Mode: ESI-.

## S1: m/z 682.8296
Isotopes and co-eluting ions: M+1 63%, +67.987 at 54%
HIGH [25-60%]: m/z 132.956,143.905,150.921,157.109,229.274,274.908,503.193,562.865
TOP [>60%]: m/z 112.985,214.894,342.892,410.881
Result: Reads as inorganic or metal-containing ion. Retention time: 30 s. CE 25.

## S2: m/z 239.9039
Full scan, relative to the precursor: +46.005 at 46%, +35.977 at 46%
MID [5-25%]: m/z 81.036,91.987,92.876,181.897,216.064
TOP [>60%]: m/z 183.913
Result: Reads as inorganic or metal-containing ion. Retention time: 30 s. CE 25.

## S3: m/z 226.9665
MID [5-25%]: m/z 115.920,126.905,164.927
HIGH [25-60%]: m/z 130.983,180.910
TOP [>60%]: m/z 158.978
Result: Reads as inorganic or metal-containing ion. The spectrum may be mixed. Retention time: 30 s. CE 25.

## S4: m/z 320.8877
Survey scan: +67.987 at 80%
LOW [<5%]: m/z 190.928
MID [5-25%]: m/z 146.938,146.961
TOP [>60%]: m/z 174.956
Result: Reads as inorganic or metal-containing ion. Retention time: 31 s. CE 25.

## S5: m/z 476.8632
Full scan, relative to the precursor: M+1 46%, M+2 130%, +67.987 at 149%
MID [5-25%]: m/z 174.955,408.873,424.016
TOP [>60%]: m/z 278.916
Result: Reads as inorganic or metal-containing ion. Retention time: 31 s. CE 25.

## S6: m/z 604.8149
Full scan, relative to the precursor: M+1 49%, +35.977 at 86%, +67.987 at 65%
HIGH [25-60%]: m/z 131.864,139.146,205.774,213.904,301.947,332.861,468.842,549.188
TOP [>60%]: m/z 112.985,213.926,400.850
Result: Reads as inorganic or metal-containing ion. Retention time: 31 s. CE 25.

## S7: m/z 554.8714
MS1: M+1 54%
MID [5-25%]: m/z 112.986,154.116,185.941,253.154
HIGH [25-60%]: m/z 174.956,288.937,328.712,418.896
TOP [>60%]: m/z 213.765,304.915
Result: Reads as inorganic or metal-containing ion. Retention time: 31 s. CE 25.

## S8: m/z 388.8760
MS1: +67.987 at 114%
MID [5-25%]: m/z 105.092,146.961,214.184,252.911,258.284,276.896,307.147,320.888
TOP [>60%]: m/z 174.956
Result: Reads as inorganic or metal-containing ion. Retention time: 32 s. CE 25.

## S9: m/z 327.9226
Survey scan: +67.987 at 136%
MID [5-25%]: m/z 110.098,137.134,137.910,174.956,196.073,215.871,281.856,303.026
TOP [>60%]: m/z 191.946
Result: No annotation. Retention time: 32 s. CE 25.

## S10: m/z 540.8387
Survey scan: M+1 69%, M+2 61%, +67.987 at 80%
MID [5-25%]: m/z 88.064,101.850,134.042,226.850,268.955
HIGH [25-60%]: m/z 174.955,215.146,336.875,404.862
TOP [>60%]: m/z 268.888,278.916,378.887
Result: Reads as inorganic or metal-containing ion. Retention time: 32 s. CE 25.

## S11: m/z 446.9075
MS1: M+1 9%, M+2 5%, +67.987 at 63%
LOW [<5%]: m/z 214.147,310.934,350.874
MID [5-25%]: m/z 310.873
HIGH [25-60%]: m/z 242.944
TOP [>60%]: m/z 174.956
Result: Reads as inorganic or metal-containing ion. Retention time: 33 s. CE 25.

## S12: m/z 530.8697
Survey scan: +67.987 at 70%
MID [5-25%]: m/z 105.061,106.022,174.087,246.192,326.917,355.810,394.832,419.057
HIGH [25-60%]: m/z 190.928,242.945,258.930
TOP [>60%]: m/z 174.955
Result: Reads as inorganic or metal-containing ion. Retention time: 33 s. CE 25.

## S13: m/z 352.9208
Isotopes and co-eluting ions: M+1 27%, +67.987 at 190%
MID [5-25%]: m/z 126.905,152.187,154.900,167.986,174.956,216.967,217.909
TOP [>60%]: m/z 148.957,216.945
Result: Reads as inorganic or metal-containing ion. Retention time: 33 s. CE 25.

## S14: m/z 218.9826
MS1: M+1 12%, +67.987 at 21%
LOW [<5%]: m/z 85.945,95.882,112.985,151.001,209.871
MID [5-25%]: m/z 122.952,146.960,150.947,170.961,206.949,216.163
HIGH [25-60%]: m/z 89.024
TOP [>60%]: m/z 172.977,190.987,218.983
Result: Reads as inorganic or metal-containing ion. Retention time: 34 s. CE 25.

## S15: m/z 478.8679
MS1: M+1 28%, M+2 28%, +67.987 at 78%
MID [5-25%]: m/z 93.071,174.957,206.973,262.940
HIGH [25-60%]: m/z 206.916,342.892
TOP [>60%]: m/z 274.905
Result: Reads as inorganic or metal-containing ion. Retention time: 34 s. CE 25.

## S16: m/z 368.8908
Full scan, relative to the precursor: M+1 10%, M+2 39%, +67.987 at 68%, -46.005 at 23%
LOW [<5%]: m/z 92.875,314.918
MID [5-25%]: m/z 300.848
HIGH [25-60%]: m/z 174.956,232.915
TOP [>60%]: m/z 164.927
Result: Reads as inorganic or metal-containing ion. Retention time: 35 s. CE 25.

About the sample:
Organism or sample type: Homo sapiens
Instrument: ABI Sciex 6600 TripleTOF
Sample metadata: material: Cultured cells; genotype: circLARP2 knockout; strain: PLC/PRF/5 (PLC) hepatocellular carcinoma cell line; chromatography: HILIC; ACQUITY UPLC BEH Amide (100 x 2.1mm,1.7um)
Dataset: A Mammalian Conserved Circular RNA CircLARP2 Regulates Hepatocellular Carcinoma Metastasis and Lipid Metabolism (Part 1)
